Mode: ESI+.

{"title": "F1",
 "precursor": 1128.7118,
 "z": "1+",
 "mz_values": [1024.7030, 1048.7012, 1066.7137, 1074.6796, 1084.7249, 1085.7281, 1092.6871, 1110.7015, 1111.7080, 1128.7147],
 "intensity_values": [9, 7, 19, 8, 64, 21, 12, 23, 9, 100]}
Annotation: Likely formula C58H101N3O18 ([M+H]+, ion C58H102N3O18+). Estimated probability 0.81. Eluted at 319 s.
Peak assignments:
  1128.7147 = precursor
  1110.7015 = C58H100N3O17+ (loss of H2O)
  1084.7249 = C57H102N3O16+ (loss of CO2)
  1066.7137 = C57H100N3O15+ (loss of CH2O3)
  1024.7030 = C55H98N3O14+

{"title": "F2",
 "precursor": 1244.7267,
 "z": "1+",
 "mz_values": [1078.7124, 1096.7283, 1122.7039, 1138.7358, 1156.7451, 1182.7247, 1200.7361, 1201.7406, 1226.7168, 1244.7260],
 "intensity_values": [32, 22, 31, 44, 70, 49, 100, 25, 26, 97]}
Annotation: Precursor loses H2O to 1226.7168, CO2 to 1200.7361. Eluted at 319 s.

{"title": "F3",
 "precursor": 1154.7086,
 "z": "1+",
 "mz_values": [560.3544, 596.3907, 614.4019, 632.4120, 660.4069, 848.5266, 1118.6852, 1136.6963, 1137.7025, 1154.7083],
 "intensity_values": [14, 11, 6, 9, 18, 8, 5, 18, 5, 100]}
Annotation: Best ion formula, uncertain: C63H100N3O16+. Eluted at 319 s.

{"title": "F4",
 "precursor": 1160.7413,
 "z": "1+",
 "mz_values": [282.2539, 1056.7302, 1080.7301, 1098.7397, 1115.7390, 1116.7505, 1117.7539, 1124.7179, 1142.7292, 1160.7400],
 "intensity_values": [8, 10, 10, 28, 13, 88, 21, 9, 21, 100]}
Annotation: Best ion formula, uncertain: C59H106N3O19+. This ion alone may not settle the call. Estimated probability 0.88. Eluted at 321 s.
Peak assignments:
  1160.7400 = precursor
  1142.7292 = C59H104N3O18+ (loss of H2O)
  1124.7179 = C59H102N3O17+ (loss of 2 H2O)
  1116.7505 = C58H106N3O17+ (loss of CO2)
  1098.7397 = C58H104N3O16+ (loss of CH2O3)
  1080.7301 = C58H102N3O15+ (loss of CH4O4)
  1056.7302 = C56H102N3O15+
  282.2539 = C16H32N3O+

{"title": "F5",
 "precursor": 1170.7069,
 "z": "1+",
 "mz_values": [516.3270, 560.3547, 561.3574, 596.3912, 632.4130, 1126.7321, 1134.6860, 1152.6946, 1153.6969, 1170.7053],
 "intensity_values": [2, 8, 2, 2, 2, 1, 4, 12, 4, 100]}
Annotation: Precursor loses H2O to 1152.6946, 2 H2O to 1134.6860. Eluted at 322 s.

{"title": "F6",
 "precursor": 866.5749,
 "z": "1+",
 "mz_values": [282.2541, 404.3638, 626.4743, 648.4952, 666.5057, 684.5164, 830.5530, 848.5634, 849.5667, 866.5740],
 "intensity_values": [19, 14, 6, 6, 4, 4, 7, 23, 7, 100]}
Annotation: Precursor loses H2O to 848.5634, 2 H2O to 830.5530. Eluted at 322 s.

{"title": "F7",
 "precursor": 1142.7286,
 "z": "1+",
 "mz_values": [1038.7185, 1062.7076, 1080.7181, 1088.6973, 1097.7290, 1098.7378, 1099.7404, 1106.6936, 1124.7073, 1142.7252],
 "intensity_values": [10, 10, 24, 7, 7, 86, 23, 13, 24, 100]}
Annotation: [M+H]+ of C59H103N3O18; a weak lead is Niphimycin, CNC(=N)NCCCC=CCCCC(C)CC(C)C1OC(=O)C(C)C(O)C=CC(C)C(O)CC(O)C(C)C(O)CCC(C)C(O)CC2(O)OC(CC(OC(=O)CC(=O)O)CC(O)CC(O)C(C)C(O)C=CC=CC1C)CC(O)C2O or something close to it. Class: Macrolides and analogues. Estimated probability 0.52. Eluted at 323 s.
Ranked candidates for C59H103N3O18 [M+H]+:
  0.24 Niphimycin, CNC(=N)NCCCC=CCCCC(C)CC(C)C1OC(=O)C(C)C(O)C=CC(C)C(O)CC(O)C(C)C(O)CCC(C)C(O)CC2(O)OC(CC(OC(=O)CC(=O)O)CC(O)CC(O)C(C)C(O)C=CC=CC1C)CC(O)C2O
  0.21 Scopafungin, CC(CCCC=CCCCN(C)C(=N)N)CC(C)C1OC(=O)C(C)C(O)C=CC(C)C(O)C(C)C(O)C(C)C(O)CCCC(O)CC2(O)OC(CC(OC(=O)CC(=O)O)CC(O)CC(O)C(C)C(O)C=CC=CC1C)CC(O)C2O
  0.11 niphimycin C, CN=C(N)NCCCC=CCCCC(C)CC(C)C1OC(=O)C(C)C(O)C=CC(C)C(O)CC(O)C(C)C(O)CCC(C)C(O)CC2(O)OC(CC(O)CC(OC(=O)CC(=O)O)CC(O)C(C)C(O)C=CC=CC1C)CC(O)C2O
  0.44 something else
Peak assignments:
  1142.7252 = precursor
  1098.7378 = C58H104N3O16+ (loss of CO2)
  1088.6973 = C59H98N3O15+ (loss of 3 H2O)
  1038.7185 = C56H100N3O14+

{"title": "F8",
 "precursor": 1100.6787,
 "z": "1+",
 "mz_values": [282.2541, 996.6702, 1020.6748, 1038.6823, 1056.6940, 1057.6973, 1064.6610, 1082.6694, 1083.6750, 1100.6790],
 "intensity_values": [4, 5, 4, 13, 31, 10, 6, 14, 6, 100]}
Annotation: Precursor loses H2O to 1082.6694, 2 H2O to 1064.6610. Eluted at 324 s.

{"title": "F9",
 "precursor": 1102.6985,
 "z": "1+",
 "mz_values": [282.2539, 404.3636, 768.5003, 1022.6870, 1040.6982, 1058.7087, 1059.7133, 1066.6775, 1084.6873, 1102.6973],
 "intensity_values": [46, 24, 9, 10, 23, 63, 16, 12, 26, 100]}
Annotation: Likely formula C56H99N3O18 ([M+H]+, ion C56H100N3O18+). Estimated probability 0.83. Eluted at 325 s.
Peak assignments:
  1102.6973 = precursor
  1084.6873 = C56H98N3O17+ (loss of H2O)
  1066.6775 = C56H96N3O16+ (loss of 2 H2O)
  1058.7087 = C55H100N3O16+ (loss of CO2)
  1040.6982 = C55H98N3O15+ (loss of CH2O3)
  1022.6870 = C55H96N3O14+ (loss of CH4O4)
  768.5003 = C40H70N3O11+
  404.3636 = C25H46N3O+
  282.2539 = C16H32N3O+

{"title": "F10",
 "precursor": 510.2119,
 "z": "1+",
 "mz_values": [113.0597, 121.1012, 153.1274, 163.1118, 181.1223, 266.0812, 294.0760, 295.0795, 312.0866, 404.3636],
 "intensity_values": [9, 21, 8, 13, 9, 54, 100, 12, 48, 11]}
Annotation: Likely formula C28H31NO8 ([M+H]+, ion C28H32NO8+). Estimated probability 0.85. Eluted at 325 s.
Peak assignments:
  312.0866 = C17H14NO5+
  294.0760 = C17H12NO4+
  266.0812 = C16H12NO3+
  181.1223 = C11H17O2+
  163.1118 = C11H15O+
  153.1274 = C10H17O+
  121.1012 = C9H13+
  113.0597 = C6H9O2+

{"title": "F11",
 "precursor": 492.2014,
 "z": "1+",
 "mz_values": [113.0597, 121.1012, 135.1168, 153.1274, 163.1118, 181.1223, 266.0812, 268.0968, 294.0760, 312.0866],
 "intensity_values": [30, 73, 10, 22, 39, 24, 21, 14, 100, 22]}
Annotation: Likely formula C28H29NO7 ([M+H]+, ion C28H30NO7+). Estimated probability 0.71. Eluted at 326 s.
Peak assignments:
  312.0866 = C17H14NO5+
  294.0760 = C17H12NO4+
  268.0968 = C16H14NO3+
  266.0812 = C16H12NO3+
  181.1223 = C11H17O2+
  163.1118 = C11H15O+
  153.1274 = C10H17O+
  135.1168 = C10H15+
  121.1012 = C9H13+
  113.0597 = C6H9O2+

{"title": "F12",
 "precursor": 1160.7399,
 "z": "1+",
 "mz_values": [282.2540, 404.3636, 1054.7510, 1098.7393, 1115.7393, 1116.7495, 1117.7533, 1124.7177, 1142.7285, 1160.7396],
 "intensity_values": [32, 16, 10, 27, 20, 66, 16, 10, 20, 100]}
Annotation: Best ion formula, uncertain: C59H106N3O19+. This ion alone may not settle the call. Estimated probability 0.84. Eluted at 326 s.
Peak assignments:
  1160.7396 = precursor
  1142.7285 = C59H104N3O18+ (loss of H2O)
  1124.7177 = C59H102N3O17+ (loss of 2 H2O)
  1116.7495 = C58H106N3O17+ (loss of CO2)
  1098.7393 = C58H104N3O16+ (loss of CH2O3)
  1054.7510 = C57H104N3O14+
  404.3636 = C25H46N3O+
  282.2540 = C16H32N3O+

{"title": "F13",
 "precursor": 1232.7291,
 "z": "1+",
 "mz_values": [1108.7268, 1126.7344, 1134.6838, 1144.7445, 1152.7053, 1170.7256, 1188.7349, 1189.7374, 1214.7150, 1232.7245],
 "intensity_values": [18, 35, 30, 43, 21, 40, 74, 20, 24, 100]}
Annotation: Best ion formula, uncertain: C61H106N3O22+. This ion alone may not settle the call. Estimated probability 0.60. Eluted at 327 s.
Peak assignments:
  1232.7245 = precursor
  1214.7150 = C61H104N3O21+ (loss of H2O)
  1188.7349 = C60H106N3O20+ (loss of CO2)
  1170.7256 = C60H104N3O19+ (loss of CH2O3)
  1144.7445 = C59H106N3O18+ (loss of C2O4)
  1134.6838 = C60H98N2O18+•
  1126.7344 = C59H104N3O17+
  1108.7268 = C59H102N3O16+

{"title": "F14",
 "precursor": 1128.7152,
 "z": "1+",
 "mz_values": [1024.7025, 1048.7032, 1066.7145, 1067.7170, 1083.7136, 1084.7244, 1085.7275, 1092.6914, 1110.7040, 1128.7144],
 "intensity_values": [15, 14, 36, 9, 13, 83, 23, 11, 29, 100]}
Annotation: Likely formula C58H101N3O18 ([M+H]+, ion C58H102N3O18+). Estimated probability 0.82. Eluted at 327 s.
Peak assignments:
  1128.7144 = precursor
  1110.7040 = C58H100N3O17+ (loss of H2O)
  1092.6914 = C58H98N3O16+ (loss of 2 H2O)
  1084.7244 = C57H102N3O16+ (loss of CO2)
  1083.7136 = C57H101N3O16+•
  1066.7145 = C57H100N3O15+ (loss of CH2O3)
  1048.7032 = C57H98N3O14+ (loss of CH4O4)
  1024.7025 = C55H98N3O14+

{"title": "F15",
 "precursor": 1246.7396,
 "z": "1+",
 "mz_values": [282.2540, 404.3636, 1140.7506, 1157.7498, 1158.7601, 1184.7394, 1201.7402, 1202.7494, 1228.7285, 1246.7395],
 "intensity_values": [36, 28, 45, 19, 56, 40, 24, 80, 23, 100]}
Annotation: Best ion formula, uncertain: C62H108N3O22+. This ion alone may not settle the call. Estimated probability 0.82. Eluted at 328 s.
Peak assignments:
  1246.7395 = precursor
  1228.7285 = C62H106N3O21+ (loss of H2O)
  1202.7494 = C61H108N3O20+ (loss of CO2)
  1201.7402 = C61H107N3O20+•
  1184.7394 = C61H106N3O19+ (loss of CH2O3)
  1158.7601 = C60H108N3O18+ (loss of C2O4)
  1140.7506 = C60H106N3O17+
  404.3636 = C25H46N3O+
  282.2540 = C16H32N3O+

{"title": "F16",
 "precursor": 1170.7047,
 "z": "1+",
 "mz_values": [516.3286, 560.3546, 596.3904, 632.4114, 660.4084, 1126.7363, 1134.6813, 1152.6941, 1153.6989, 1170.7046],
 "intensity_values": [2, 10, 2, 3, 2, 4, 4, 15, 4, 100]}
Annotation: Precursor loses H2O to 1152.6941, 2 H2O to 1134.6813. Eluted at 330 s.

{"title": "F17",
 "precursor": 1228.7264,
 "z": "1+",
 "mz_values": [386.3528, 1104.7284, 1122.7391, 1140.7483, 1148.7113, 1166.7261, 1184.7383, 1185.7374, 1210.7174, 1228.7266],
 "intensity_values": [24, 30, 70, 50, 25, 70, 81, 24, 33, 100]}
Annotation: [M+H]+ of C62H105N3O21; a weak lead is Niphimycin E, CNC(=N)NCCCC=CCCCC(C)CC(C)C1OC(=O)C(C)C(O)C=CC(C)C(O)CC(O)C(C)C(O)CCC(C)C(OC(=O)CC(=O)O)CC2(O)OC(CC(OC(=O)CC(=O)O)CC(O)CC(O)C(C)C(O)C=CC=CC1C)CC(O)C2O or something close to it. Class: Carboxylic acids and derivatives. Estimated probability 0.51. Eluted at 331 s.
Ranked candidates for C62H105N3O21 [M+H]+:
  0.16 19-O-malonylniphimycin, CNC(=N)NCCCC=CCCCC(C)CC(C)C1OC(=O)C(C)C(O)C=CC(C)C(O)CC(O)C(C)C(O)CCC(C)C(O)CC2(O)OC(CC(OC(=O)CC(=O)O)CC(O)CC(O)C(C)C(O)C=CC=CC1C)CC(OC(=O)CC(=O)O)C2O
  0.09 Niphimycin D, CN=C(N)NCCCC=CCCCC(C)CC(C)C1OC(=O)C(C)C(O)C=CC(C)C(O)CC(O)C(C)C(O)CCC(C)C(O)CC2(O)OC(CC(O)CC(OC(=O)CC(=O)O)CC(O)C(C)C(O)C=CC=CC1C)CC(OC(=O)CC(=O)O)C2O
  0.04 Niphimycin E, CNC(=N)NCCCC=CCCCC(C)CC(C)C1OC(=O)C(C)C(O)C=CC(C)C(O)CC(O)C(C)C(O)CCC(C)C(OC(=O)CC(=O)O)CC2(O)OC(CC(OC(=O)CC(=O)O)CC(O)CC(O)C(C)C(O)C=CC=CC1C)CC(O)C2O
  0.03 CNC(=N)NCCCC=CCCCC(C)CC(C)C1OC(=O)C(C)C(O)C=CC(C)C(O)CC(O)C(C)C(O)CCC(C)C(O)CC2(O)OC(CC(OC(=O)CC(=O)O)CC(O)CC(O)C(C)C(O)C=CC=CC1C)CC(O)C2OC(=O)CC(=O)O
  0.68 something else
Peak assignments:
  1228.7266 = precursor
  1210.7174 = C62H104N3O20+ (loss of H2O)
  1184.7383 = C61H106N3O19+ (loss of CO2)
  1140.7483 = C60H106N3O17+ (loss of C2O4)
  1122.7391 = C60H104N3O16+
  1104.7284 = C60H102N3O15+
  386.3528 = C25H44N3+

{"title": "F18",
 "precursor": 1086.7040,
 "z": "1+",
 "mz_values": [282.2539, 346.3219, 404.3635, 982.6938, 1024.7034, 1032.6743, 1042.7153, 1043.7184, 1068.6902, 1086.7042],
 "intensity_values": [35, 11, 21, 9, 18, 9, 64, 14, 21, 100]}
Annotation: Best ion formula, uncertain: C56H100N3O17+. This ion alone may not settle the call. Estimated probability 0.60. Eluted at 332 s.
Peak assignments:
  1086.7042 = precursor
  1068.6902 = C56H98N3O16+ (loss of H2O)
  1042.7153 = C55H100N3O15+ (loss of CO2)
  1032.6743 = C56H94N3O14+ (loss of 3 H2O)
  1024.7034 = C55H98N3O14+ (loss of CH2O3)
  982.6938 = C53H96N3O13+
  404.3635 = C25H46N3O+
  346.3219 = C22H40N3+
  282.2539 = C16H32N3O+

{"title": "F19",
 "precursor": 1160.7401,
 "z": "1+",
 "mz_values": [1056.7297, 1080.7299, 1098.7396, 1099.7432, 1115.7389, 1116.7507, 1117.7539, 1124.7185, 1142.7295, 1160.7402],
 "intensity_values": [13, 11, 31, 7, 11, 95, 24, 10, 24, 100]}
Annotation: Precursor loses H2O to 1142.7295, 2 H2O to 1124.7185, CO2 to 1116.7507. Eluted at 332 s.

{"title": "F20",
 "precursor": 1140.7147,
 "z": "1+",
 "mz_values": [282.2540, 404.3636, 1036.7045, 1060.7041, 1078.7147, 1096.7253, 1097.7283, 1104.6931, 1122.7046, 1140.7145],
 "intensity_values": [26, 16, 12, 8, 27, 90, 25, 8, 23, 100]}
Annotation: Best ion formula, uncertain: C64H102NO16+. A better scan would help confirm this. Estimated probability 0.70. Eluted at 332 s.
Peak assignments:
  1140.7145 = precursor
  1122.7046 = C64H100NO15+ (loss of H2O)
  1096.7253 = C63H102NO14+ (loss of CO2)
  404.3636 = C27H48O2+•

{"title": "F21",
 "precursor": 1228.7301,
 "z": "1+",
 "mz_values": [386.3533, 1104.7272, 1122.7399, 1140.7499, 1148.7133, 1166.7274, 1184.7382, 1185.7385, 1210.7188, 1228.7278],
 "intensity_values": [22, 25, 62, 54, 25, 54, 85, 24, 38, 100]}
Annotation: [M+H]+ of C62H105N3O21; a weak lead is Niphimycin E, CNC(=N)NCCCC=CCCCC(C)CC(C)C1OC(=O)C(C)C(O)C=CC(C)C(O)CC(O)C(C)C(O)CCC(C)C(OC(=O)CC(=O)O)CC2(O)OC(CC(OC(=O)CC(=O)O)CC(O)CC(O)C(C)C(O)C=CC=CC1C)CC(O)C2O or something close to it. Class: Carboxylic acids and derivatives. Estimated probability 0.51. Eluted at 333 s.
Ranked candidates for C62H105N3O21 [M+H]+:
  0.16 19-O-malonylniphimycin, CNC(=N)NCCCC=CCCCC(C)CC(C)C1OC(=O)C(C)C(O)C=CC(C)C(O)CC(O)C(C)C(O)CCC(C)C(O)CC2(O)OC(CC(OC(=O)CC(=O)O)CC(O)CC(O)C(C)C(O)C=CC=CC1C)CC(OC(=O)CC(=O)O)C2O
  0.09 Niphimycin D, CN=C(N)NCCCC=CCCCC(C)CC(C)C1OC(=O)C(C)C(O)C=CC(C)C(O)CC(O)C(C)C(O)CCC(C)C(O)CC2(O)OC(CC(O)CC(OC(=O)CC(=O)O)CC(O)C(C)C(O)C=CC=CC1C)CC(OC(=O)CC(=O)O)C2O
  0.04 Niphimycin E, CNC(=N)NCCCC=CCCCC(C)CC(C)C1OC(=O)C(C)C(O)C=CC(C)C(O)CC(O)C(C)C(O)CCC(C)C(OC(=O)CC(=O)O)CC2(O)OC(CC(OC(=O)CC(=O)O)CC(O)CC(O)C(C)C(O)C=CC=CC1C)CC(O)C2O
  0.03 CNC(=N)NCCCC=CCCCC(C)CC(C)C1OC(=O)C(C)C(O)C=CC(C)C(O)CC(O)C(C)C(O)CCC(C)C(O)CC2(O)OC(CC(OC(=O)CC(=O)O)CC(O)CC(O)C(C)C(O)C=CC=CC1C)CC(O)C2OC(=O)CC(=O)O
  0.68 something else
Peak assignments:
  1228.7278 = precursor
  1210.7188 = C62H104N3O20+ (loss of H2O)
  1184.7382 = C61H106N3O19+ (loss of CO2)
  1140.7499 = C60H106N3O17+ (loss of C2O4)
  1122.7399 = C60H104N3O16+
  386.3533 = C25H44N3+

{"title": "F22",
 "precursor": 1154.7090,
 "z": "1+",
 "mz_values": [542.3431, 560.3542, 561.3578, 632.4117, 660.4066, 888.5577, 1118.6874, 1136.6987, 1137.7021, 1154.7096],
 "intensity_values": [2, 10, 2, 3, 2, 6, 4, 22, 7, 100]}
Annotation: Best ion formula, uncertain: C63H100N3O16+. Estimated probability 0.54. Eluted at 333 s.
Peak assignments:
  1154.7096 = precursor
  1136.6987 = C63H98N3O15+ (loss of H2O)
  1118.6874 = C63H96N3O14+ (loss of 2 H2O)
  888.5577 = C48H78N3O12+
  660.4066 = C32H58N3O11+

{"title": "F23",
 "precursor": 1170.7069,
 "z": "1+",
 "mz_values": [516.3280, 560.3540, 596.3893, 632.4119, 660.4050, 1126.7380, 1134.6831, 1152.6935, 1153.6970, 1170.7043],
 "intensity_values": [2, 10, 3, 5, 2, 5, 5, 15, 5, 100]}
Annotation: Precursor loses 2 H2O to 1134.6831. Eluted at 333 s.

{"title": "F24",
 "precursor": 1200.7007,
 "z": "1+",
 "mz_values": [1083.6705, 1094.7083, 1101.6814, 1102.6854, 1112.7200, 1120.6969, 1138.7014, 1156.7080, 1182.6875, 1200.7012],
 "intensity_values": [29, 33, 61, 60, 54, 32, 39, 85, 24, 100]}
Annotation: Best ion formula, uncertain: C60H102N3O21+. Estimated probability 0.55. Eluted at 334 s.
Peak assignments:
  1200.7012 = precursor
  1182.6875 = C60H100N3O20+ (loss of H2O)
  1156.7080 = C59H102N3O19+ (loss of CO2)
  1138.7014 = C59H100N3O18+ (loss of CH2O3)
  1112.7200 = C58H102N3O17+ (loss of C2O4)
  1101.6814 = C57H99NO19+•
  1094.7083 = C58H100N3O16+

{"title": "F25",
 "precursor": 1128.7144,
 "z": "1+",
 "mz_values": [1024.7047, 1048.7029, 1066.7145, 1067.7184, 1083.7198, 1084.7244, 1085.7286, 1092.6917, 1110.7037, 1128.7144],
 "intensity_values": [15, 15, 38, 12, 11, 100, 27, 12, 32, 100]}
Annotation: Likely formula C58H101N3O18 ([M+H]+, ion C58H102N3O18+). Estimated probability 0.83. Eluted at 334 s.
Peak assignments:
  1128.7144 = precursor
  1110.7037 = C58H100N3O17+ (loss of H2O)
  1092.6917 = C58H98N3O16+ (loss of 2 H2O)
  1084.7244 = C57H102N3O16+ (loss of CO2)
  1083.7198 = C57H101N3O16+•
  1066.7145 = C57H100N3O15+ (loss of CH2O3)
  1048.7029 = C57H98N3O14+ (loss of CH4O4)
  1024.7047 = C55H98N3O14+

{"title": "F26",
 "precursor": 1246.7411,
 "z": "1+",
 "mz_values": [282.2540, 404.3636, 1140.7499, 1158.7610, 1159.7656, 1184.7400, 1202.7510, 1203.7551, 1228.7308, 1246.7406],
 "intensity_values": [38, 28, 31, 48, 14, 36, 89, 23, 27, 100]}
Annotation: Best ion formula, uncertain: C62H108N3O22+. This ion alone may not settle the call. Estimated probability 0.86. Eluted at 334 s.
Peak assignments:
  1246.7406 = precursor
  1228.7308 = C62H106N3O21+ (loss of H2O)
  1202.7510 = C61H108N3O20+ (loss of CO2)
  1184.7400 = C61H106N3O19+ (loss of CH2O3)
  1158.7610 = C60H108N3O18+ (loss of C2O4)
  1140.7499 = C60H106N3O17+
  404.3636 = C25H46N3O+
  282.2540 = C16H32N3O+

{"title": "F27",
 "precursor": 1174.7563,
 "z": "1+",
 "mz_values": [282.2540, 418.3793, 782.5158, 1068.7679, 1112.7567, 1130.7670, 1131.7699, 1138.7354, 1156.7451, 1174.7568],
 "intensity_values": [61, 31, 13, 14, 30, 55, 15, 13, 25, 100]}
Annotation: Precursor loses H2O to 1156.7451, 2 H2O to 1138.7354, CO2 to 1130.7670. Eluted at 335 s.

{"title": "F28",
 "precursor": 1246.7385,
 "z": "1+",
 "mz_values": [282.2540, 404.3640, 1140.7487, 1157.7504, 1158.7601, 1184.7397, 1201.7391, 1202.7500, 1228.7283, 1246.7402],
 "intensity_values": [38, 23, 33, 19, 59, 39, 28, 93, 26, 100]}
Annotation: Best ion formula, uncertain: C62H108N3O22+. This ion alone may not settle the call. Estimated probability 0.64. Eluted at 336 s.
Peak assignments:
  1246.7402 = precursor
  1228.7283 = C62H106N3O21+ (loss of H2O)
  1202.7500 = C61H108N3O20+ (loss of CO2)
  1184.7397 = C61H106N3O19+ (loss of CH2O3)
  1158.7601 = C60H108N3O18+ (loss of C2O4)
  1157.7504 = C60H107N3O18+•
  404.3640 = C25H46N3O+
  282.2540 = C16H32N3O+

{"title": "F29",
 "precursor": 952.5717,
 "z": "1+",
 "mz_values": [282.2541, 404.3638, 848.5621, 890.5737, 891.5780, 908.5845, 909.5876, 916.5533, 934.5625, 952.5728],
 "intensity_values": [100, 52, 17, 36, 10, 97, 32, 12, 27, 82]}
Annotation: Precursor loses H2O to 934.5625, 2 H2O to 916.5533, CO2 to 908.5845. Eluted at 336 s.

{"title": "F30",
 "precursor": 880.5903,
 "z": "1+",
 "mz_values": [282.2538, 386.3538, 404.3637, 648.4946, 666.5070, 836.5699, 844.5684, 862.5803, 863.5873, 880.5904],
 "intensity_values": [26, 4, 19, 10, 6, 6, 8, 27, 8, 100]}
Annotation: Precursor loses H2O to 862.5803, 2 H2O to 844.5684. Eluted at 336 s.

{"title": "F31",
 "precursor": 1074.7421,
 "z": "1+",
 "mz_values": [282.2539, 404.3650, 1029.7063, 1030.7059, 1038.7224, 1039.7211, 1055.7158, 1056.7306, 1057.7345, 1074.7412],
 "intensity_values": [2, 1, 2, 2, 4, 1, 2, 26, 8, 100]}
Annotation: Precursor loses H2O to 1056.7306, 2 H2O to 1038.7224. Eluted at 337 s.

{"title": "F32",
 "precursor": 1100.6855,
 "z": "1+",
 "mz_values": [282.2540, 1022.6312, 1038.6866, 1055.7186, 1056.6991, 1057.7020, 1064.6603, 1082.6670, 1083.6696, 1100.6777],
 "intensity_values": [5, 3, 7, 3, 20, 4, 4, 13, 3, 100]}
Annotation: Precursor loses CO2 to 1056.6991. Eluted at 337 s.

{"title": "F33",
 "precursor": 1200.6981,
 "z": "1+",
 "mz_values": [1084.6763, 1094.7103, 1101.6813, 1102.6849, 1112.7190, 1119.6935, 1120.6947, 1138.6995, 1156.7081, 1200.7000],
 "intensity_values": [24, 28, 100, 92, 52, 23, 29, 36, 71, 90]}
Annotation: Best ion formula, uncertain: C60H102N3O21+. Estimated probability 0.55. Eluted at 337 s.
Peak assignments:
  1200.7000 = precursor
  1156.7081 = C59H102N3O19+ (loss of CO2)
  1138.6995 = C59H100N3O18+ (loss of CH2O3)
  1112.7190 = C58H102N3O17+ (loss of C2O4)
  1101.6813 = C57H99NO19+•
  1094.7103 = C58H100N3O16+

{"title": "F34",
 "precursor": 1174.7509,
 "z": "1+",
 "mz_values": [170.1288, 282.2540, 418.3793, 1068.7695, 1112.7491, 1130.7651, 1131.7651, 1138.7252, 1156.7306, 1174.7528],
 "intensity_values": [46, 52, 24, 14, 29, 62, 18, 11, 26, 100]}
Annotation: Small ions: 170.1288 C8H16N3O+. Eluted at 338 s.

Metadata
Sample origin: Streptomyces sp.
Instrument: Q Exactive
Study design: Culture extracts of about 100 Streptomyces strains grown on ISP-2 agar medium were profiled by untargeted LC-MS/MS to expand public MS/MS data on actinomycete natural products. The design is a survey of many strains, with no treatment comparison.
Sample: medium: ISP-2 agar; method: C18 reversed phase, positive mode DDA, Q Exactive; extract: methanol; time: 14 days; material: culture extract
Project: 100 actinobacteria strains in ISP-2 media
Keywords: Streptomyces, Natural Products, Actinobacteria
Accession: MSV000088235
